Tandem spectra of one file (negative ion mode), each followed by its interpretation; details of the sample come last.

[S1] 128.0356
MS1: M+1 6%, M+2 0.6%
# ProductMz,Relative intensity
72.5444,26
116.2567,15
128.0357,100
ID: Ion formula C5H6NO3-; adduct and structure open. This scan alone may not settle the call. Retention 38.5 min. Energy setting: 37.

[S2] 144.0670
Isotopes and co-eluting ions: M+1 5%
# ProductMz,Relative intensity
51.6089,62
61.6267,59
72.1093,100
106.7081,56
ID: Ion formula C6H10NO3-; adduct and structure open. This scan alone may not settle the call. Much of the strong signal is not assigned to this ion. Retention 38.5 min. Energy setting: 37.

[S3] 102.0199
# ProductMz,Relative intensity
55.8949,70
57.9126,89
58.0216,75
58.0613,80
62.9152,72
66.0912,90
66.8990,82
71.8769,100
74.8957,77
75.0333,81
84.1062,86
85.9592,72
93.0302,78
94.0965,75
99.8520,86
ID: Tentative composition C3H4NO3-. Much of the strong signal is not assigned to this ion. The spectrum may be mixed. Retention 38.2 min. Energy setting: 37.

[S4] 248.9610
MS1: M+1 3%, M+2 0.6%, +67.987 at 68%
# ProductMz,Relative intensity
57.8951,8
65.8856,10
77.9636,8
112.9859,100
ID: Likely inorganic or metal-containing ion. (p = 0.65). Retention 38.1 min. Energy setting: 37.

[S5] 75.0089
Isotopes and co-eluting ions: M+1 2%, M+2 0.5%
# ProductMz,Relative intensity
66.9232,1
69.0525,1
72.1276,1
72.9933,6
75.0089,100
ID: Ion C2H3O3-, likely [M-H]- of C2H4O3; structure open. Retention 38.0 min. Energy setting: 37.

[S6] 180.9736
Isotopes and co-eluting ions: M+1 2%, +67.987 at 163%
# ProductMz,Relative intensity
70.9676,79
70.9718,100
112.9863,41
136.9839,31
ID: Likely inorganic or metal-containing ion. (p = 0.65). Retention 38.5 min. Energy setting: 37.

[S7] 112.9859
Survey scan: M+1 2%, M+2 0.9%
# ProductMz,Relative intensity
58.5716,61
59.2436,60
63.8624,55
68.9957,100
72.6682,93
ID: Ion formula C2F3O2-; adduct and structure open. This scan alone may not settle the call. Much of the strong signal is not assigned to this ion. Retention 38.3 min. Energy setting: 37.

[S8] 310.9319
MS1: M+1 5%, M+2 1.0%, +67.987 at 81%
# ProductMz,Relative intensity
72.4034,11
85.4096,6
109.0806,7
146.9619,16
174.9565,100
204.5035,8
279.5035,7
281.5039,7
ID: Likely inorganic or metal-containing ion. This scan alone may not settle the call. (p = 0.78). Retention 38.3 min. Energy setting: 37.

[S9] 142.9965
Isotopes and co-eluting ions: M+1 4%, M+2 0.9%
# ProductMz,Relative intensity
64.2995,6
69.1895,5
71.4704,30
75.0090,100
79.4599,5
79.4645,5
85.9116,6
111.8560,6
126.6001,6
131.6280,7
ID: Tentative composition C3H4NaO5-. Another ion of the same compound would help confirm this. (p = 0.75). Retention 38.0 min. Energy setting: 37.
Peak formulas, by exact mass: 75.0090 C2H3O3-

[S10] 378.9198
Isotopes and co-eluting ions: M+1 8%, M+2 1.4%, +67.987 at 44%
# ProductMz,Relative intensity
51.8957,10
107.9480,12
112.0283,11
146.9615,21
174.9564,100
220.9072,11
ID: Likely inorganic or metal-containing ion. (p = 0.65). Retention 38.3 min. Energy setting: 37.

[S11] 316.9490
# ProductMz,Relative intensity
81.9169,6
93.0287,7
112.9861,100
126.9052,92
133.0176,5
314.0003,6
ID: Likely inorganic or metal-containing ion. (p = 0.65) The spectrum may be mixed. Retention 38.6 min. Energy setting: 37.

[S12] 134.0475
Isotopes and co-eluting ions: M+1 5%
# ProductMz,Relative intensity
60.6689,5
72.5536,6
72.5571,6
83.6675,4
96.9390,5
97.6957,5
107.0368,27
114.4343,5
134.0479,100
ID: Ion formula C5H4N5-; adduct and structure open. This scan alone may not settle the call. Retention 38.6 min. Energy setting: 37.

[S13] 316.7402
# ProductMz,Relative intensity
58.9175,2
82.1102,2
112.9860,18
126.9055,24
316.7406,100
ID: Likely inorganic or metal-containing ion. (p = 0.65). Retention 38.4 min. Energy setting: 37.

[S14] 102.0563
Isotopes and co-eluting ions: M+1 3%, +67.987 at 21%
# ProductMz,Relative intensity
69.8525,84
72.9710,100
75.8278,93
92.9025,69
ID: Ion formula C4H8NO2-; adduct and structure open. This scan alone may not settle the call. Much of the strong signal is not assigned to this ion. Retention 38.4 min. Energy setting: 37.

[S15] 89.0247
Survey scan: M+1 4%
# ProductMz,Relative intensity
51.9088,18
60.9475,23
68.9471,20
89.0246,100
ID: Ion formula C3H5O3-; adduct and structure open. Retention 38.0 min. Energy setting: 37.

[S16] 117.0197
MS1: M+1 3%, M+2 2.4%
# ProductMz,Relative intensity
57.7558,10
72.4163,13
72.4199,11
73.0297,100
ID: Ion formula C4H5O4-; adduct and structure open. This scan alone may not settle the call. (p = 0.98). Retention 38.1 min. Energy setting: 37.
Peak formulas, by exact mass: 73.0297 C3H5O2-

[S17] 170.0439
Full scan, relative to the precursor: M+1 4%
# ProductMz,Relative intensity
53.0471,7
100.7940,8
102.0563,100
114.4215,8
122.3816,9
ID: Tentative composition C5H9NNaO4-. Another ion of the same compound would help confirm this. (p = 0.88). Retention 38.3 min. Energy setting: 37.
Peak formulas, by exact mass: 102.0563 C4H8NO2-

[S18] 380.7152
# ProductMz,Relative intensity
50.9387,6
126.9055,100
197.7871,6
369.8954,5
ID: Likely inorganic or metal-containing ion. (p = 0.65). Retention 38.5 min. Energy setting: 37.

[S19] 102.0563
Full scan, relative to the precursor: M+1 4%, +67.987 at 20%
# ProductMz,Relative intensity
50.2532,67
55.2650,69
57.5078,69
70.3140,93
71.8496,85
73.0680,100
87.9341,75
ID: Tentative composition C4H8NO2-. May be an in-source fragment. Much of the strong signal is not assigned to this ion. Retention 38.0 min. Energy setting: 37.

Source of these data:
Source: Mus musculus
Acquired on: Thermo Q Exactive Plus Orbitrap
Study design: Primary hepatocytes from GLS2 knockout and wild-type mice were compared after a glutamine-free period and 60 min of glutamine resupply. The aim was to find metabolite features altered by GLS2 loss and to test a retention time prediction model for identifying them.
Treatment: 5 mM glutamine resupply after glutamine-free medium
Material: primary hepatocytes
Genotype: wild type
Time: 60 min after glutamine
Sample: chromatography: Other; HILICpak VT50 2D column (150 mm x 2.0 mm, 5 µm particle size, Shodex, Japan)
Project: GLS2KO vs WT mouse hepatocytes
